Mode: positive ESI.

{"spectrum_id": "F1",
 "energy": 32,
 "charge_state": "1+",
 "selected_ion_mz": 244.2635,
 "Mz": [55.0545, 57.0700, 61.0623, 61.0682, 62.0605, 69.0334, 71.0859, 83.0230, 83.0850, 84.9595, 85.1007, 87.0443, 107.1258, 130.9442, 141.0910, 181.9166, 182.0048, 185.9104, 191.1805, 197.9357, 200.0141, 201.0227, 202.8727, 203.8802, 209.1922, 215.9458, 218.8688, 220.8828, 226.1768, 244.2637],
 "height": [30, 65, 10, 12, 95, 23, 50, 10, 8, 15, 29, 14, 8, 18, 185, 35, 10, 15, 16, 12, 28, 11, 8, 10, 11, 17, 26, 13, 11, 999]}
Tentative composition C15H34NO+. Elutes at 764 s.

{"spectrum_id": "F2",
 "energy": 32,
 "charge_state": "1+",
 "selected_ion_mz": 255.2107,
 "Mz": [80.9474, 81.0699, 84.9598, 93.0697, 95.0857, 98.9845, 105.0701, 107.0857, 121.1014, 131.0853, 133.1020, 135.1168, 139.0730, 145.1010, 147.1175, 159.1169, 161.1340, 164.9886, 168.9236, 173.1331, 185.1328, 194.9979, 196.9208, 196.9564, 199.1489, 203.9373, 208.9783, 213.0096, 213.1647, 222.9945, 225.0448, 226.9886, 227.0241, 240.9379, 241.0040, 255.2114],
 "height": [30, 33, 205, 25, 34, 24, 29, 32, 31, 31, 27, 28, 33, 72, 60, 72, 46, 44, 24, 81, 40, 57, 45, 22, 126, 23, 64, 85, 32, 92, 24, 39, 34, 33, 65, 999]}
Ion formula C19H27+; adduct and structure open. This ion alone may not settle the call. The spectrum may be mixed. Elutes at 764 s.

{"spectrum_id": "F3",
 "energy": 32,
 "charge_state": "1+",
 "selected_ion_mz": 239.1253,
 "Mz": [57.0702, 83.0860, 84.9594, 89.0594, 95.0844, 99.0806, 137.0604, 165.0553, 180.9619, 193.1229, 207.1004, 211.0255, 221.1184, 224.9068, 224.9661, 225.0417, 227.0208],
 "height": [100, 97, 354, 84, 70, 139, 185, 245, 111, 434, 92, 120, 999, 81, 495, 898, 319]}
Reads as metal adduct ion. A better scan would help confirm this. The spectrum may be mixed. Elutes at 764 s.

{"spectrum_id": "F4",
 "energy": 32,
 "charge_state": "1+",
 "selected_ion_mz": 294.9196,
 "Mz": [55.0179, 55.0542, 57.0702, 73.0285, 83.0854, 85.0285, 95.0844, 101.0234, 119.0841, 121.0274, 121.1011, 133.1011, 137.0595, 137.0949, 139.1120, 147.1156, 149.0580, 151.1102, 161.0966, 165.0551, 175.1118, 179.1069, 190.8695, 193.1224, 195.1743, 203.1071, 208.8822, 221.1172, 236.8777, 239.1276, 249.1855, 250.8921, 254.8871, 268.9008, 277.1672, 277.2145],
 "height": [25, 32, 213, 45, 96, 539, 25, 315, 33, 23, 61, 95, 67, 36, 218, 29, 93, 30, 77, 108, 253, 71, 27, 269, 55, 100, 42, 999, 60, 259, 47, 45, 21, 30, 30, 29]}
Reads as inorganic or metal-containing ion. A better scan would help confirm this. The spectrum may be mixed. Elutes at 764 s.

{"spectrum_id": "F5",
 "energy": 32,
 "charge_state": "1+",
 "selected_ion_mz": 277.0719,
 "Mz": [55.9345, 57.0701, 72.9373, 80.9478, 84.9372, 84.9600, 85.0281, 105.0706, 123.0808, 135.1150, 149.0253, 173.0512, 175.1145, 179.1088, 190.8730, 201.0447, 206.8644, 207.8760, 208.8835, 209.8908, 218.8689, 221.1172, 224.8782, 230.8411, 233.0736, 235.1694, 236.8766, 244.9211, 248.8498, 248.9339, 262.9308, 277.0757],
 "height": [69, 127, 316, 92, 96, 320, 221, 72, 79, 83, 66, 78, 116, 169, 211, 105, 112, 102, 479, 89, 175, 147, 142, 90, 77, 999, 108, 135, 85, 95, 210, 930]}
Reads as inorganic or metal-containing ion. Elutes at 765 s.

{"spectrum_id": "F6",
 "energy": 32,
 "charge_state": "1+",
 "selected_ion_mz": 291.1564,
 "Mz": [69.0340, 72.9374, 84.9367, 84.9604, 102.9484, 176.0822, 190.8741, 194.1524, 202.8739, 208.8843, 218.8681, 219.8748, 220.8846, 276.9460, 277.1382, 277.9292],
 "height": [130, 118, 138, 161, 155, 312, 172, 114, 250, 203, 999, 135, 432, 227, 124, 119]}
Reads as inorganic or metal-containing ion. The spectrum may be mixed. Elutes at 766 s.

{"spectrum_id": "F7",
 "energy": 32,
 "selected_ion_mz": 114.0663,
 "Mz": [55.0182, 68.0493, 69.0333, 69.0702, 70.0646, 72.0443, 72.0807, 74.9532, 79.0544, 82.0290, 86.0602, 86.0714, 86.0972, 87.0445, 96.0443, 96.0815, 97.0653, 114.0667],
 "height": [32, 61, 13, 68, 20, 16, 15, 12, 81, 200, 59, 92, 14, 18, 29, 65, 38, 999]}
Ion formula C4H8N3O+; adduct and structure open. The spectrum may be mixed. Elutes at 766 s.

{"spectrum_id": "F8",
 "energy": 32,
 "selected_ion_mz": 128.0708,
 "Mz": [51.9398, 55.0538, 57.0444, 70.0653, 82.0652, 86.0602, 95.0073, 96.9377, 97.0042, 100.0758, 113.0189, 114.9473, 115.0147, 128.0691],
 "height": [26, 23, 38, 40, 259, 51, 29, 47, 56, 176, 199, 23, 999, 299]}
Ion formula C6H10NO2+; adduct and structure open. A better scan would help confirm this. Some main peaks are unassigned, so the spectrum may be mixed. Elutes at 766 s.

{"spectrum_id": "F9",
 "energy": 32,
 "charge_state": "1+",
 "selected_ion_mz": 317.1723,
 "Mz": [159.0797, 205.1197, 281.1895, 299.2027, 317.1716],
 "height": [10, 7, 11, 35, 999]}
Tentative composition C17H26NaO4+. A better scan would help confirm this. Elutes at 766 s.

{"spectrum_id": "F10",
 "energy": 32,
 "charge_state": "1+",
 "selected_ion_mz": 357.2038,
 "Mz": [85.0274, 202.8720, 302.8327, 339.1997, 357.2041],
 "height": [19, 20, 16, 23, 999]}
Tentative composition C20H30NaO4+. A better scan would help confirm this. Elutes at 767 s.

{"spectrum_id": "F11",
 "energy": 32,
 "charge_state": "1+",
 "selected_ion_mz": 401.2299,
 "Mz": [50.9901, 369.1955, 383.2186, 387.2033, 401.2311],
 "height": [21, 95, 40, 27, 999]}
Tentative composition C22H34NaO5+. A better scan would help confirm this. Elutes at 767 s.

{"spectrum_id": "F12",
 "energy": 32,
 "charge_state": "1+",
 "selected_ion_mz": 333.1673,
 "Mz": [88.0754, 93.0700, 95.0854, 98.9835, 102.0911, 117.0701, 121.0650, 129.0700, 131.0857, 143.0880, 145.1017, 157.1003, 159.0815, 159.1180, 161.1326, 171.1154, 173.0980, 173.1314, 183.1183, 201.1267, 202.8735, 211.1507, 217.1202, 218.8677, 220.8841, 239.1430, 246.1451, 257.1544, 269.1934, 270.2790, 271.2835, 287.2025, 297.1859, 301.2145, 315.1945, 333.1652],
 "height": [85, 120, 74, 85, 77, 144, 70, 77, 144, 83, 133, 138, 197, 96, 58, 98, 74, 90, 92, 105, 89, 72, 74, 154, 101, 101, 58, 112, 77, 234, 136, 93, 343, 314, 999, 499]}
Low-mass fragments fit 161.1326 C12H17+, 145.1017 C11H13+, 131.0857 C10H11+, 129.0700 C10H9+, 121.0650 C8H9O+, 117.0701 C9H9+, 102.0911 C5H12NO+, 95.0854 C7H11+, 93.0700 C7H9+, 88.0754 C4H10NO+. No confident formula. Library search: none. The spectrum may be mixed. Elutes at 768 s.

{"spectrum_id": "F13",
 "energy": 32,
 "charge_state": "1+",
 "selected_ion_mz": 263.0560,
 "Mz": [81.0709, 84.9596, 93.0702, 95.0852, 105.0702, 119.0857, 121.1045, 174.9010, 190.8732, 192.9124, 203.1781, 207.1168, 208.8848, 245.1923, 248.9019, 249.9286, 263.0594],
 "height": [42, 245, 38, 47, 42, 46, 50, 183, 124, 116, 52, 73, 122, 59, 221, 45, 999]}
Reads as inorganic or metal-containing ion. Elutes at 768 s.

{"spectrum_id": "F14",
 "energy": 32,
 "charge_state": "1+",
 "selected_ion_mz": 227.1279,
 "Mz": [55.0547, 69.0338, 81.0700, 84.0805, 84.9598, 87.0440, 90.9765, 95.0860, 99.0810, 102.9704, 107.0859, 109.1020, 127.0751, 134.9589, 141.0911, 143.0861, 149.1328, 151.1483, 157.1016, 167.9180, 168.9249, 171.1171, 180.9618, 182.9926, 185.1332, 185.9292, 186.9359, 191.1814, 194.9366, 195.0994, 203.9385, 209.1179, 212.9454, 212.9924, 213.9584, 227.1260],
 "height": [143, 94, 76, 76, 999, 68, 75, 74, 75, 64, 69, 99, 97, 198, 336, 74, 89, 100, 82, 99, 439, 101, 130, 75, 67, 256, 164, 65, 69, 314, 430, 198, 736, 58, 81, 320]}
Ion C12H19O4+, likely [M+H]+ of C12H18O4; structure open. Some main peaks are unassigned, so the spectrum may be mixed. The spectrum may be mixed. Elutes at 768 s.

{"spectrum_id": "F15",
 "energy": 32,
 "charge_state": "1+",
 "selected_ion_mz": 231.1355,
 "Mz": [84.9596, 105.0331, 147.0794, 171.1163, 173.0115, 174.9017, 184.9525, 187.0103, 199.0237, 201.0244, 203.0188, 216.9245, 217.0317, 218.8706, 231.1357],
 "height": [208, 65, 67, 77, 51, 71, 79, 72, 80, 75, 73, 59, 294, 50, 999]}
Tentative composition C13H20NaO2+. This ion alone may not settle the call. Elutes at 768 s.

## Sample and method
Organism: Homo sapiens
Mass spectrometer: Thermo Q Exactive HF-X Orbitrap
Material: seminal plasma
Clinical group: normal semen quality
Birth outcome: Not-live birth
Sample: chromatography: Reversed phase; Acquity UPLC HSS T3 C18 (100 x 2.1mm, 1.8um)
Title: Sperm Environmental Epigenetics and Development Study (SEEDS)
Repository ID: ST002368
